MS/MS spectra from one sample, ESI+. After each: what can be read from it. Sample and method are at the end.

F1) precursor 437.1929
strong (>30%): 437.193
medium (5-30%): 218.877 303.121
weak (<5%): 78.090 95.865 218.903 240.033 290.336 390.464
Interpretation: Ion formula probably C24H30NaO6+. This scan alone may not settle the call. RT 326 s.

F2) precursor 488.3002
strong (>30%): 74.097 [C4H12N+]
medium (5-30%): 57.070 [C4H9+] 119.086 [C9H11+] 135.080 [C9H11O+]
weak (<5%): 146.115 204.120 229.827
Interpretation: Ion formula probably C28H42NO6+. This scan alone may not settle the call. Confidence 0.70. RT 326 s.

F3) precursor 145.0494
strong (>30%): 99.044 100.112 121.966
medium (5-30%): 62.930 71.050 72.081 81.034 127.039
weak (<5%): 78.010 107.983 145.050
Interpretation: The ion is C6H9O4+. May be an in-source fragment. Some main peaks are unassigned, so the spectrum may be mixed. RT 326 s.

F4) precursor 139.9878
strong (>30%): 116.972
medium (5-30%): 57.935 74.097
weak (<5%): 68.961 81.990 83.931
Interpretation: Likely inorganic or metal-containing ion. This scan alone may not settle the call. Confidence 0.78. RT 327 s.

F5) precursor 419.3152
strong (>30%): 57.070 [C4H9+] 71.086 [C5H11+] 85.102 [C6H13+] 149.023 [C8H5O3+] 220.140
medium (5-30%): 151.145 152.936 186.221
Interpretation: C26H43O4+; most likely C26H42O4 as [M+H]+. No structure assigned. Confidence 0.96. RT 328 s.
Possible structures for C26H42O4 [M+H]+ (probability): Diisononyl phthalate, CC(C)CCCCCCOC(=O)c1ccccc1C(=O)OCCCCCCC(C)C (30%) | Bis(3,5,5-trimethylhexyl) phthalate, CC(CCOC(=O)c1ccccc1C(=O)OCCC(C)CC(C)(C)C)CC(C)(C)C (5%) | bis(2,4-dimethylheptyl) benzene-1,2-dicarboxylate, CCCC(C)CC(C)COC(=O)c1ccccc1C(=O)OCC(C)CC(C)CCC (3%) | not listed (62%)

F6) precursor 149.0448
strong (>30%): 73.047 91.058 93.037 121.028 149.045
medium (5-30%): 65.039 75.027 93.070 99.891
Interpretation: No formula scored well. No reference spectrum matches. RT 328 s.

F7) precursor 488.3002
strong (>30%): 74.097 [C4H12N+]
medium (5-30%): 57.071 [C4H9+] 119.085 [C9H11+] 135.079 218.051 218.089 218.121 272.925 303.327
weak (<5%): 69.057 207.126
Interpretation: Ion formula probably C28H42NO6+. This scan alone may not settle the call. Confidence 0.70. RT 331 s.

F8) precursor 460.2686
strong (>30%): 119.086 [C9H11+] 135.081 [C9H11O+] 218.270
medium (5-30%): 69.034 [C4H5O+] 107.086 [C8H11+] 303.332 439.436
Interpretation: The ion is C26H38NO6+. This scan alone may not settle the call. Confidence 0.92. RT 332 s.

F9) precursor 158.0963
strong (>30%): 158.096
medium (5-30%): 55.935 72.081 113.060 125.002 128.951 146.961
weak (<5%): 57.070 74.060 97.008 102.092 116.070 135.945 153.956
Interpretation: No formula scored well. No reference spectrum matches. RT 333 s.

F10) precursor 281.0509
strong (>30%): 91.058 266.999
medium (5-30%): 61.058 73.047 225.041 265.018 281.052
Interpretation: Likely siloxane background ion. Confidence 0.95. RT 336 s.

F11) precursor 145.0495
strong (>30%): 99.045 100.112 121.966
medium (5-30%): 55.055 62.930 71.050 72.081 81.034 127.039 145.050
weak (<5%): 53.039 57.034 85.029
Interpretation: The ion is C6H9O4+. May be an in-source fragment. Some main peaks are unassigned, so the spectrum may be mixed. RT 337 s.

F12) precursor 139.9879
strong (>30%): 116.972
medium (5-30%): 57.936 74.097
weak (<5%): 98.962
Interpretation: Likely inorganic or metal-containing ion. Confidence 0.80. RT 338 s.

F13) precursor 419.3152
strong (>30%): 57.071 [C4H9+] 71.086 [C5H11+] 85.102 [C6H13+] 149.023 [C8H5O3+]
medium (5-30%): 303.330
weak (<5%): 197.066 199.135
Interpretation: C26H43O4+; most likely C26H42O4 as [M+H]+. No structure assigned. Confidence 0.98. RT 338 s.
Possible structures for C26H42O4 [M+H]+ (probability): Diisononyl phthalate, CC(C)CCCCCCOC(=O)c1ccccc1C(=O)OCCCCCCC(C)C (30%) | Bis(3,5,5-trimethylhexyl) phthalate, CC(CCOC(=O)c1ccccc1C(=O)OCCC(C)CC(C)(C)C)CC(C)(C)C (5%) | bis(2,4-dimethylheptyl) benzene-1,2-dicarboxylate, CCCC(C)CC(C)COC(=O)c1ccccc1C(=O)OCC(C)CC(C)CCC (3%) | not listed (62%)

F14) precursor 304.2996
strong (>30%): 91.055 [C7H7+] 304.300 [precursor]
medium (5-30%): 58.066 [C3H8N+] 80.050 [C5H6N+] 212.236 220.767 220.794
weak (<5%): 162.022
Interpretation: [M]+ of C21H38N; a weak lead is Benzododecinium, CCCCCCCCCCCC[N+](C)(C)Cc1ccccc1 or something close to it. Confidence 0.68. RT 339 s.
Possible structures for C21H38N [M]+ (probability): Benzododecinium, CCCCCCCCCCCC[N+](C)(C)Cc1ccccc1 (68%) | Cetylpyridinium, CCCCCCCCCCCCCCCC[n+]1ccccc1 (6%) | not listed (26%)

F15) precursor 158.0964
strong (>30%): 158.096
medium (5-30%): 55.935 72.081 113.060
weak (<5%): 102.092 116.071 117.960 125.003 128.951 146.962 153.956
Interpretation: Ion formula probably C11H12N+. May be an in-source fragment. RT 341 s.

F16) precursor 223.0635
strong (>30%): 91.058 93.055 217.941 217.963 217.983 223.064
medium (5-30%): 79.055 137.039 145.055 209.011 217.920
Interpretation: Likely metal adduct ion. This scan alone may not settle the call. Confidence 0.82. RT 341 s.

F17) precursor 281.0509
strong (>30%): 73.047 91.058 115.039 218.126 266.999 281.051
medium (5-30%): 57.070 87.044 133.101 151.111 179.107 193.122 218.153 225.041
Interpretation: Likely siloxane background ion. Confidence 0.95. RT 342 s.

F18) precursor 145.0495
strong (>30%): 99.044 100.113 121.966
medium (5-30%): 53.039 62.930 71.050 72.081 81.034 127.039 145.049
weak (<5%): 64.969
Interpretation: The ion is C6H9O4+. May be an in-source fragment. Some main peaks are unassigned, so the spectrum may be mixed. RT 343 s.

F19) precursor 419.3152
strong (>30%): 57.071 [C4H9+] 71.086 [C5H11+] 85.102 [C6H13+] 149.023 [C8H5O3+]
medium (5-30%): 131.128 218.195 221.888 303.324
Interpretation: C26H43O4+; most likely C26H42O4 as [M+H]+. No structure assigned. Likely class: Benzene and substituted derivatives. Confidence 0.97. RT 344 s.
Possible structures for C26H42O4 [M+H]+ (probability): Diisononyl phthalate, CC(C)CCCCCCOC(=O)c1ccccc1C(=O)OCCCCCCC(C)C (30%) | Bis(3,5,5-trimethylhexyl) phthalate, CC(CCOC(=O)c1ccccc1C(=O)OCCC(C)CC(C)(C)C)CC(C)(C)C (5%) | bis(2,4-dimethylheptyl) benzene-1,2-dicarboxylate, CCCC(C)CC(C)COC(=O)c1ccccc1C(=O)OCC(C)CC(C)CCC (3%) | not listed (62%)

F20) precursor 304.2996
strong (>30%): 91.055 [C7H7+] 304.299 [precursor]
medium (5-30%): 57.071 [C4H9+] 58.066 [C3H8N+] 80.050 [C5H6N+] 212.236 224.117 224.140
weak (<5%): 212.217 243.223
Interpretation: [M]+ of C21H38N; a weak lead is Benzododecinium, CCCCCCCCCCCC[N+](C)(C)Cc1ccccc1 or something close to it. Confidence 0.68. RT 345 s.
Possible structures for C21H38N [M]+ (probability): Benzododecinium, CCCCCCCCCCCC[N+](C)(C)Cc1ccccc1 (68%) | Cetylpyridinium, CCCCCCCCCCCCCCCC[n+]1ccccc1 (6%) | not listed (26%)

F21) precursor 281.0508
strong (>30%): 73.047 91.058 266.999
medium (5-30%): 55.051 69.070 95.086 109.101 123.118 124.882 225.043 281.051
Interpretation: Likely siloxane background ion. Confidence 0.95. RT 347 s.

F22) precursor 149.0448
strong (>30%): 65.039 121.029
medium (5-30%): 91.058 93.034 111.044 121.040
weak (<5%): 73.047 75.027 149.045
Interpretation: Small ions: 111.044 C6H7O2+. No formula scored well. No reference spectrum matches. RT 350 s.

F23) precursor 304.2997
strong (>30%): 91.055 [C7H7+] 304.300 [precursor]
medium (5-30%): 53.981 57.070 [C4H9+] 58.060 58.066 [C3H8N+] 80.050 [C5H6N+] 88.022 212.237 [C14H30N+ (loss of C7H8)] 224.140
weak (<5%): 72.970 165.839
Interpretation: [M]+ of C21H38N; a weak lead is Benzododecinium, CCCCCCCCCCCC[N+](C)(C)Cc1ccccc1 or something close to it. Confidence 0.66. RT 351 s.
Possible structures for C21H38N [M]+ (probability): Benzododecinium, CCCCCCCCCCCC[N+](C)(C)Cc1ccccc1 (66%) | Cetylpyridinium, CCCCCCCCCCCCCCCC[n+]1ccccc1 (6%) | not listed (28%)

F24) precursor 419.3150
strong (>30%): 57.071 [C4H9+] 71.086 [C5H11+] 85.102 [C6H13+] 149.023 [C8H5O3+]
medium (5-30%): 109.102 [C8H13+] 303.338 361.272 376.796 419.315 [precursor]
Interpretation: C26H43O4+; most likely C26H42O4 as [M+H]+. No structure assigned. Likely class: Benzene and substituted derivatives. Confidence 0.96. RT 355 s.
Possible structures for C26H42O4 [M+H]+ (probability): Diisononyl phthalate, CC(C)CCCCCCOC(=O)c1ccccc1C(=O)OCCCCCCC(C)C (30%) | Bis(3,5,5-trimethylhexyl) phthalate, CC(CCOC(=O)c1ccccc1C(=O)OCCC(C)CC(C)(C)C)CC(C)(C)C (5%) | bis(2,4-dimethylheptyl) benzene-1,2-dicarboxylate, CCCC(C)CC(C)COC(=O)c1ccccc1C(=O)OCC(C)CC(C)CCC (3%) | not listed (62%)

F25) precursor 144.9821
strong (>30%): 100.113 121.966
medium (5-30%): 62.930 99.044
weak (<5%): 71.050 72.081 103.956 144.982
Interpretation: Likely inorganic or metal-containing ion. Confidence 0.80. RT 365 s.

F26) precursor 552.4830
strong (>30%): 74.097
medium (5-30%): 57.071 [C4H9+] 69.070 [C5H9+] 71.086 [C5H11+] 81.070 [C6H9+] 85.101 [C6H13+] 95.086 [C7H11+] 177.153 293.245 355.974
weak (<5%): 59.047 97.102 [C7H13+]
Interpretation: Ion formula probably C30H66NO7+. This spectrum alone may not be enough to confirm it. Confidence 0.74. RT 368 s.

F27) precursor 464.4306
strong (>30%): 74.097
medium (5-30%): 57.071 [C4H9+] 219.173 219.201
weak (<5%): 59.958 76.000 100.080 267.298
Interpretation: The ion is C26H58NO5+. This scan alone may not settle the call. Confidence 0.92. RT 374 s.

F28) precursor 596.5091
strong (>30%): 57.071 [C4H9+] 89.060
medium (5-30%): 55.055 [C4H7+] 71.086 [C5H11+] 73.065 [C4H9O+] 74.097 83.086 [C6H11+] 85.102 [C6H13+] 101.097 [C6H13O+] 117.091 [C6H13O2+] 133.086 145.123 [C8H17O2+] 303.338 596.506 [precursor]
Interpretation: Ion formula probably C32H70NO8+. Likely class: Organooxygen compounds. Confidence 0.86. RT 382 s.

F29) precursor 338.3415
strong (>30%): 57.071 [C4H9+] 69.071 [C5H9+] 83.086 [C6H11+] 97.102 [C7H13+] 256.263 [C16H34NO+ (loss of C6H10)] 338.341 [precursor]
medium (5-30%): 55.055 [C4H7+] 71.086 [C5H11+] 81.070 [C6H9+] 85.102 [C6H13+] 88.076 [C4H10NO+] 95.086 [C7H11+] 114.092 [C6H12NO+] 121.101 [C9H13+]
Interpretation: C22H44NO+; most likely C22H43NO as [M+H]+. No structure assigned. Confidence 0.77. RT 390 s.

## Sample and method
Listed for the study as a whole: Botrytis cinerea, Bacillus subtilis
Mass spectrometer: Q Exactive HF
Method: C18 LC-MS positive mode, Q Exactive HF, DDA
Title: Botrytis-Bacillus - Interaction
MassIVE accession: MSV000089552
